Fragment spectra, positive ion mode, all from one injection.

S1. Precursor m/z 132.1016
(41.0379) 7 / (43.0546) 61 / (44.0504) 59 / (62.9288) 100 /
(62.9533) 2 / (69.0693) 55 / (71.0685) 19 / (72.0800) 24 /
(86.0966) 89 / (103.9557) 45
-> Tentatively Leucine, CC(C)CC(N)C(=O)O or a related isomer (C6H13NO2, [M+H]+). Likely class: Carboxylic acids and derivatives. tR 17.9 min.
Fragment ions: 41.0379 C3H5+ | 43.0546 C3H7+ | 44.0504 C2H6N+ | 69.0693 C5H9+ | 72.0800 C4H10N+ | 86.0966 C5H12N+
Structure candidates for C6H13NO2 [M+H]+, most likely first: Leucine, CC(C)CC(N)C(=O)O 50% | not listed 50%

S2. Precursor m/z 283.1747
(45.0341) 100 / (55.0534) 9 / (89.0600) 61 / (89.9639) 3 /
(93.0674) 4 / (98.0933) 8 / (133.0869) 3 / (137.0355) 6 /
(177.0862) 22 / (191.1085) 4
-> Formula candidates: C12H27O7+ 0.55. Top candidate: [M+H]+ of C12H26O7. Assuming C12H27O7+: main product ions: 89.0600 C4H9O2+, 55.0534 C4H7+, 45.0341 C2H5O+. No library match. tR 17.9 min.

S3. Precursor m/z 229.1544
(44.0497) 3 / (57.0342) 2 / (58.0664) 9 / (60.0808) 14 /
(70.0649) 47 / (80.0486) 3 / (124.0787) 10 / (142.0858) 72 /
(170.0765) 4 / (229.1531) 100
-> Likely Tmap, CC(C(=O)N1CCCC1C(=O)[O-])[N+](C)(C)C (C11H21N2O3, [M]+). Likely class: Carboxylic acids and derivatives. tR 18.0 min.
Fragment ions: 60.0808 C3H10N+ protonated trimethylamine | 70.0649 C4H8N+ pyrrolinium (proline/pyrrolidine immonium) | 142.0858 C7H12NO2+ | 229.1531 C11H21N2O3+ precursor
Structure candidates for C11H20N2O3 [M]+, most likely first: Tmap, CC(C(=O)N1CCCC1C(=O)[O-])[N+](C)(C)C 70% | not listed 30%

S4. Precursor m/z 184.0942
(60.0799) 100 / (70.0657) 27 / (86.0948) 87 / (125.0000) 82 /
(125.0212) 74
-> Ion C7H15NNaO3+, likely [M+Na]+ of C7H15NO3; structure open. Likely class: Organonitrogen compounds. This ion alone may not settle the call. tR 18.0 min.
Fragment ions: 60.0799 C3H10N+ | 70.0657 C4H8N+ | 125.0212 C4H6NaO3+

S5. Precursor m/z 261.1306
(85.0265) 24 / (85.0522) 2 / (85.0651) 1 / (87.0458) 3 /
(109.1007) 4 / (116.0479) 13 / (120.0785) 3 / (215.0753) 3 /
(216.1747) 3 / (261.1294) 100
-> Tentatively pentaethylene glycol, OCCOCCOCCOCCOCCO (C10H22O6, [M+Na]+). This ion alone may not settle the call. tR 18.0 min.
Fragment ions: 85.0265 C2H6NaO2+ | 109.1007 C8H13+ | 261.1294 C10H22NaO6+ precursor

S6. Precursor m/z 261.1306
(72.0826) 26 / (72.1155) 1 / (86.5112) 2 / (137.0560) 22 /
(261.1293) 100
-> Ion formula C10H22NaO6+; adduct and structure open. This ion alone may not settle the call. tR 18.1 min.

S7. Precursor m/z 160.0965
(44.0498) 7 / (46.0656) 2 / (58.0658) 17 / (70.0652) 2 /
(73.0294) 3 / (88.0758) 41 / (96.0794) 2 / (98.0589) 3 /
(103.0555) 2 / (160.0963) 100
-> Likely Betonicine, C[N+]1(C)CC(O)CC1C(=O)[O-] (C7H13NO3, [M+H]+). tR 18.1 min.
Fragment ions: 44.0498 C2H6N+ | 46.0656 C2H8N+ | 58.0658 C3H8N+ dimethyliminium | 70.0652 C4H8N+ pyrrolinium (proline/pyrrolidine immonium) | 88.0758 C4H10NO+ | 98.0589 C5H8NO+ | 160.0963 C7H14NO3+ precursor
Structure candidates, most likely first: Betonicine, C[N+]1(C)CC(O)CC1C(=O)[O-] as [M+H]+ 83% | 4-methyl-1,4-oxazepane-6-carboxylic acid, CN1CCOCC(C(=O)O)C1 as [M+H]+ 5% | 4-hydroxy-1,1-dimethyl-3-pyrrolidin-1-iumcarboxylic acid, C[N+]1(C)CC(O)C(C(=O)O)C1 as [M]+ 4% | not listed 8%

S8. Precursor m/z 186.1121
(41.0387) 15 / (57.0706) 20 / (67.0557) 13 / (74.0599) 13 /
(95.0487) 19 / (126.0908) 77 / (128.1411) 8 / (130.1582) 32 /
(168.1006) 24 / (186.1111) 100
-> Ion C9H16NO3+, likely [M+H]+ of C9H15NO3; structure open. tR 18.1 min.
Fragment ions: 41.0387 C3H5+ | 57.0706 C4H9+ | 74.0599 C3H8NO+ | 95.0487 C6H7O+ | 126.0908 C7H12NO+ | 186.1111 C9H16NO3+ precursor
Structure candidates for C9H15NO3 [M+H]+, most likely first: Ecgonine, CN1C2CCC1C(C(=O)O)C(O)C2 12% | not listed 88%

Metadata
Sample origin: Homo sapiens
Instrument: 6545 Q-TOF LC/MS
Run details: dose: 12 uL injection
Title: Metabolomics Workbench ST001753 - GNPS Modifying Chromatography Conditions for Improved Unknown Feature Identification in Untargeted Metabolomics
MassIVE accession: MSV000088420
